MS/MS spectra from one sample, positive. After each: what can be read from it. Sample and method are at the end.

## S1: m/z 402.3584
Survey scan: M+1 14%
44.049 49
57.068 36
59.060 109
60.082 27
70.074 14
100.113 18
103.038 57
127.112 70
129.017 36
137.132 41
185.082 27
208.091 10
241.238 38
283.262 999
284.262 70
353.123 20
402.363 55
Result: Candidate ion formulas, none certain: C23H48NO4+, score 0.78. Assuming C23H48NO4+: main product ions: 283.262 C18H35O2+, 137.132 C10H17+, 127.112 C8H15O+, 103.038 C4H7O3+, 44.049 C2H6N+. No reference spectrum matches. Elutes at 7.8 min. Energy setting: 20.

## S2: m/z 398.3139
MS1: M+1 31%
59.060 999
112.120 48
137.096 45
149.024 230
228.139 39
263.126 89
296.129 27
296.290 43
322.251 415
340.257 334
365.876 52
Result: Low-mass fragments fit 59.060 C2H7N2+. Candidate ion formulas, none certain: C20H40N5O3+, score 0.38. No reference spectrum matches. Elutes at 7.6 min. Energy setting: 20.

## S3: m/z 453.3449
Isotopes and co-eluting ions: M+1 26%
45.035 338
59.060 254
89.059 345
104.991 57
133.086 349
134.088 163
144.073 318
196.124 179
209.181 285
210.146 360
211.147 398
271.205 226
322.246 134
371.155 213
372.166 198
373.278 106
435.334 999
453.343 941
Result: Precursor loses H2O to 435.334. Low-mass fragments fit 89.059 C4H9O2+, 59.060 C2H7N2+, 45.035 C2H5O+. Formula: undetermined. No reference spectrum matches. Elutes at 7.6 min. Energy setting: 20.

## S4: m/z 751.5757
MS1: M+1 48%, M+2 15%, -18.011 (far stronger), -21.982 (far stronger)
59.061 70 C2H7N2+
86.099 32
127.031 37
568.507 178
603.392 16
692.496 178 C38H72NNaO6P+
693.493 93 C37H71N2NaO6P+
749.505 41
751.573 999 C41H81N2NaO6P+ (precursor)
Result: Probably SM 36:2;O2, C41H81N2O6P, as [M+Na]+. Elutes at 7.5 min. Energy setting: 20.

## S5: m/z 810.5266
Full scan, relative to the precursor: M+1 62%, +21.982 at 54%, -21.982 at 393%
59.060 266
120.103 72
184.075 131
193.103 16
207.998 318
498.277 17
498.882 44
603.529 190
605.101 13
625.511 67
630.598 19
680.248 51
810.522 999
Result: Low-mass fragments fit 120.103 C5H14NO2+, 59.060 C2H7N2+. Formula: undetermined. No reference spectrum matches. Elutes at 7.9 min. Energy setting: 20.

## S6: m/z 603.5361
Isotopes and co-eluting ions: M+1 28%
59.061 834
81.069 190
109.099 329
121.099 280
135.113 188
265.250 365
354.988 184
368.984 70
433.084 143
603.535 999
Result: Ion formula probably C39H71O4+. Elutes at 7.6 min. Energy setting: 20.

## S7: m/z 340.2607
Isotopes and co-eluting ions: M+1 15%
87.044 55 C4H7O2+
96.079 316 C6H10N+
100.114 44 C6H14N+
105.071 320 C8H9+
114.093 206 C6H12NO+
127.089 91
155.143 45 C10H19O+
164.918 82
209.169 148
213.193 533
226.190 173 C12H24N3O+
227.174 392 C12H23N2O2+
322.248 999 C18H32N3O2+
340.257 662 C18H34N3O3+ (precursor)
Result: C18H34N3O3+; most likely C18H33N3O3 as [M+H]+. No structure assigned. Elutes at 7.7 min. Energy setting: 20.
Possible structures for C18H33N3O3 [M+H]+ (probability): O=C1CCCCCNC(=O)CCCCCNC(=O)CCCCCN1 0.20; O=C1CCCCCNC(=O)CCCCC(=O)NCCCCCCN1 (in silico) 0.15; other 0.65

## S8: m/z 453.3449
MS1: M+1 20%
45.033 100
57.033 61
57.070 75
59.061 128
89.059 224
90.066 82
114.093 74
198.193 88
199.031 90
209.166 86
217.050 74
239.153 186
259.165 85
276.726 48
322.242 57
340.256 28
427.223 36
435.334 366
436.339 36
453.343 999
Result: Precursor loses H2O to 435.334. Low-mass fragments fit 89.059 C4H9O2+, 59.061 C2H7N2+, 57.070 C4H9+, 57.033 C3H5O+, 45.033 C2H5O+. Candidate ion formulas, none certain: C24H45N4O4+, score 0.48; C27H46N2NaO2+, score 0.08. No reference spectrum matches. Elutes at 7.7 min. Energy setting: 20.

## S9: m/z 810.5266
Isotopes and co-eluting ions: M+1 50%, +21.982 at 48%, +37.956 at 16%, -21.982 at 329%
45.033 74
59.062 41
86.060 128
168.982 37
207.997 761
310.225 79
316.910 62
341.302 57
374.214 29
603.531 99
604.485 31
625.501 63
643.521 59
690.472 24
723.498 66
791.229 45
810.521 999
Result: Low-mass fragments fit 86.060 C4H8NO+, 59.062 C2H7N2+, 45.033 C2H5O+. Formula: undetermined. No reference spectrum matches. Elutes at 7.7 min. Energy setting: 20.

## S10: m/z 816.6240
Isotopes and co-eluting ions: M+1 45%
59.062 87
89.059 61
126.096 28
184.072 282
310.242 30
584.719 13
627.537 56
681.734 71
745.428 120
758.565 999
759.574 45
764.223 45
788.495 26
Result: Low-mass fragments fit 89.059 C4H9O2+, 59.062 C2H7N2+. Formula: undetermined. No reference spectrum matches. Elutes at 7.8 min. Energy setting: 20.

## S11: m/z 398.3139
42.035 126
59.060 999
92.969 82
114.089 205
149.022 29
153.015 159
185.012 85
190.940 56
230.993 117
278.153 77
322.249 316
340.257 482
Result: Low-mass fragments fit 59.060 C2H7N2+, 42.035 C2H4N+. Candidate ion formulas, none certain: C20H40N5O3+, score 0.16. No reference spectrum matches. Elutes at 7.7 min. Energy setting: 20.

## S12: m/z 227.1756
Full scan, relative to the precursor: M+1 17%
62.980 498
81.060 271
84.079 516 C5H10N+
100.112 999 C6H14N+
105.027 69
149.096 75 C10H13O+
192.139 172 C12H18NO+
227.174 301 C12H23N2O2+ (precursor)
Result: The ion is C12H23N2O2+. A better scan would help confirm this. Elutes at 7.7 min. Energy setting: 20.
Possible structures for C12H22N2O2 [M+H]+ (probability): 1,8-diazacyclotetradecane-2,7-dione, O=C1CCCCC(=O)NCCCCCCN1 0.37; other 0.63

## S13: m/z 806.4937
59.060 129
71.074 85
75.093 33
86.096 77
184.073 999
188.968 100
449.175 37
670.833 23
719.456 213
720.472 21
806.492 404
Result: Low-mass fragments fit 86.096 C5H12N+, 59.060 C2H7N2+. Formula: undetermined. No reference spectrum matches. The spectrum may be mixed. Elutes at 7.6 min. Energy setting: 20.

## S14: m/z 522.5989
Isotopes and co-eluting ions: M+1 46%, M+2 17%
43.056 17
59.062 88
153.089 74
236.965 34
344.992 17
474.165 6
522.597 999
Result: Low-mass fragments fit 59.062 C2H7N2+, 43.056 C3H7+. Formula: undetermined. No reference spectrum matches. Elutes at 7.9 min. Energy setting: 20.

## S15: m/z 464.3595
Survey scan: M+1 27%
59.061 23
73.026 55
76.997 39
89.060 24
101.061 76 C5H9O2+
104.992 44
128.954 13
158.998 31
171.138 999 C10H19O2+
173.110 43
215.166 14
241.001 98
274.226 27
464.361 31 C24H50NO7+ (precursor)
Result: [M+NH4]+ of C24H46O7; probably Tetraethylene glycol di(2-ethylhexanoate), CCCCC(CC)C(=O)OCCOCCOCCOCCOC(=O)C(CC)CCCC or a near isomer. Elutes at 7.9 min. Energy setting: 20.
Possible structures for C24H46O7 [M+NH4]+ (probability): Tetraethylene glycol di(2-ethylhexanoate), CCCCC(CC)C(=O)OCCOCCOCCOCCOC(=O)C(CC)CCCC 0.43; 2-[2-[2-(2-octanoyloxyethoxy)ethoxy]ethoxy]ethyl octanoate, CCCCCCCC(=O)OCCOCCOCCOCCOC(=O)CCCCCCC 0.04; CCCCCCCC(=O)OCCOCCOCCOCCOC(=O)C(CC)CCCC 0.03; other 0.50

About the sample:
Study organism: Mesocricetus auratus
MS platform: Agilent 6545 QTOF
Sample: material: Brain; chromatography: Reversed phase; Agilent InfinityLab Poroshell 120 EC-C18 (100 x 3mm,2.7um)
Title: Advanced Lipidomics Using UHPLC-ESI-QTOF-MS/MS Reveals Novel Lipids in Hibernating Syrian Hamsters
Accession: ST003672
